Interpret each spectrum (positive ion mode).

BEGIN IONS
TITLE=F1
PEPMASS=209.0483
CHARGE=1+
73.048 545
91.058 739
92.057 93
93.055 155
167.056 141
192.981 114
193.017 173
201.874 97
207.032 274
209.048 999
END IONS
Likely metal adduct ion. RT 17.3 min.

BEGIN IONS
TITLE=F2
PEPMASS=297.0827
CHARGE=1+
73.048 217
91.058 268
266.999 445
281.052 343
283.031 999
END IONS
Probably not a sample metabolite as such: iron adduct ion, FeC10H25O4S+. RT 17.3 min.

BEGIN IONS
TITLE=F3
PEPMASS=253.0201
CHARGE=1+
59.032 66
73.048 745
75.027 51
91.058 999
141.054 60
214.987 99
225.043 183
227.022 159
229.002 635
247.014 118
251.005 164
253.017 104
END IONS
Probably not a sample metabolite as such: iron adduct ion, FeC7H17O4S+. RT 17.3 min.

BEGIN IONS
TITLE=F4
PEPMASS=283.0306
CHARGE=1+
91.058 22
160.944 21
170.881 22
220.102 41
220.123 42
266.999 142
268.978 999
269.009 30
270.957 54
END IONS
Likely inorganic or metal-containing ion. RT 17.3 min.

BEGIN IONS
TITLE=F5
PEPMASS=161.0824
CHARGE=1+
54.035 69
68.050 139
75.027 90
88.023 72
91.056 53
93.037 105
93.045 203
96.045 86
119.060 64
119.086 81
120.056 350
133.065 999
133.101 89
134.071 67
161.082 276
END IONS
Best ion formula, uncertain: C8H9N4+. A better scan would help confirm this. RT 17.1 min.

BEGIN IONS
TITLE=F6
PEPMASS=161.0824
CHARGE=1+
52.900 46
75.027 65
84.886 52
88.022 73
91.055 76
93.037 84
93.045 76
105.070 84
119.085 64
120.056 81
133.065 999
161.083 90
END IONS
Best ion formula, uncertain: C8H9N4+. Much of the strong signal is not assigned to this ion. RT 17.0 min.

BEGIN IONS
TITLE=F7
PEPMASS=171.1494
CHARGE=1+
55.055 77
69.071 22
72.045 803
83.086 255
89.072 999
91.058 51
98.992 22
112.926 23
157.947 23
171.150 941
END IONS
Ion C9H19N2O+, likely [M+H]+ of C9H18N2O; structure open. RT 17.2 min.
Assigned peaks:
  55.055 C4H7+
  72.045 C3H6NO+
  83.086 C6H11+
  89.072 C3H9N2O+
  171.150 precursor
Candidates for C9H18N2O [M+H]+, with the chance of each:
  3-Cyclohexyl-1,1-dimethylurea, CN(C)C(=O)NC1CCCCC1: 0.14
  none of these: 0.86

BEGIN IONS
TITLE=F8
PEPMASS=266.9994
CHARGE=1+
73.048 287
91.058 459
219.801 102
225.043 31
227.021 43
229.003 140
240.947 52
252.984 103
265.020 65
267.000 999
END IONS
Likely metal adduct ion. RT 17.1 min.

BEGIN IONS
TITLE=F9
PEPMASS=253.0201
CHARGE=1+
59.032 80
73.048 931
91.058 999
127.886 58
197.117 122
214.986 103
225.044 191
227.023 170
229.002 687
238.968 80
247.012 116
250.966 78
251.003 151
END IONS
Probably not a sample metabolite as such: iron adduct ion, FeC7H17O4S+. RT 17.0 min.

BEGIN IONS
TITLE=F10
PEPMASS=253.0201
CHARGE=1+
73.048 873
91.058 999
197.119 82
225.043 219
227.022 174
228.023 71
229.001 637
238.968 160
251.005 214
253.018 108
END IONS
Probably not a sample metabolite as such: iron adduct ion, FeC7H17O4S+. RT 17.1 min.

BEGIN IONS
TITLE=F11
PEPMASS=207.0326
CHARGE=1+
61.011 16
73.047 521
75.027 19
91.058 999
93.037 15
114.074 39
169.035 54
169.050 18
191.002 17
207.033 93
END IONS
Likely metal adduct ion. RT 17.2 min.

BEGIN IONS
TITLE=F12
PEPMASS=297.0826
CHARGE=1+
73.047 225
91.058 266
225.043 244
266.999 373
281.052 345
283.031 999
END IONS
Probably not a sample metabolite as such: iron adduct ion, FeC10H25O4S+. RT 17.2 min.

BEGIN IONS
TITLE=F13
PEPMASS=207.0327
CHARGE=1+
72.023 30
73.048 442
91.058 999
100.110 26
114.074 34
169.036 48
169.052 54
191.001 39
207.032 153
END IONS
Likely metal adduct ion. RT 17.4 min.

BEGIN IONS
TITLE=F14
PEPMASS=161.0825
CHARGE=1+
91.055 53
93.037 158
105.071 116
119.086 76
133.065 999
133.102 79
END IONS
The ion is C8H9N4+. Much of the strong signal is not assigned to this ion. RT 17.3 min.

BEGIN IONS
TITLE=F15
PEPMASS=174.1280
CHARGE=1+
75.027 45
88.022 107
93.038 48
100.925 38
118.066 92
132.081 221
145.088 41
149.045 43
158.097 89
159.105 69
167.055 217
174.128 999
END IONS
The ion is C12H16N+. A better scan would help confirm this. RT 17.3 min.

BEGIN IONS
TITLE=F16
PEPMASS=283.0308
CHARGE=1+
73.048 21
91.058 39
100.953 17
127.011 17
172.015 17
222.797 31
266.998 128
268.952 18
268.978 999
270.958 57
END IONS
Likely inorganic or metal-containing ion. RT 17.4 min.

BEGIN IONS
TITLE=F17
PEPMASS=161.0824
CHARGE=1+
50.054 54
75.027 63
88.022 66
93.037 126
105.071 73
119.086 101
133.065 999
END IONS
The ion is C8H9N4+. Much of the strong signal is not assigned to this ion. RT 17.2 min.

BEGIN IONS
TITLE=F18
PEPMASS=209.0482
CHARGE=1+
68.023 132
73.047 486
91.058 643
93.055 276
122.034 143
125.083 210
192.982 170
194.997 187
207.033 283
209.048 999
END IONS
Likely metal adduct ion. RT 17.1 min.

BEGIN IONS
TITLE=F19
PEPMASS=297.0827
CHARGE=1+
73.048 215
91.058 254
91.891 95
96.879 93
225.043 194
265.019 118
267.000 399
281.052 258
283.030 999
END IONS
Probably not a sample metabolite as such: iron adduct ion, FeC10H25O4S+. RT 17.1 min.

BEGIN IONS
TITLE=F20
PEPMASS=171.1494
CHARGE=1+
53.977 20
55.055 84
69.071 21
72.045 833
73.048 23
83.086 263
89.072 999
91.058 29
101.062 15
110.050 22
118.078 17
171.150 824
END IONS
Ion C9H19N2O+, likely [M+H]+ of C9H18N2O; structure open. RT 17.0 min.
Assigned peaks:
  55.055 C4H7+
  72.045 C3H6NO+
  83.086 C6H11+
  89.072 C3H9N2O+
  171.150 precursor
Candidates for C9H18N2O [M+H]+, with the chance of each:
  3-Cyclohexyl-1,1-dimethylurea, CN(C)C(=O)NC1CCCCC1: 0.14
  none of these: 0.86

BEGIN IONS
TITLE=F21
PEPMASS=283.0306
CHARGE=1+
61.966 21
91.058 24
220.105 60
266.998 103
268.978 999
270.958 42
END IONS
Likely inorganic or metal-containing ion. RT 17.2 min.

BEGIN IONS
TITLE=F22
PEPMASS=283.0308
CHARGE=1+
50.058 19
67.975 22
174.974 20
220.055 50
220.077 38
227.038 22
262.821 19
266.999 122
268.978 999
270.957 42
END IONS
Likely inorganic or metal-containing ion. RT 17.1 min.

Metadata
Mass spectrometer: Q Exactive HF
Sample metadata: dose: 100 ug/mL; material: rivulariapeptolide 1155; run type: standard
Title: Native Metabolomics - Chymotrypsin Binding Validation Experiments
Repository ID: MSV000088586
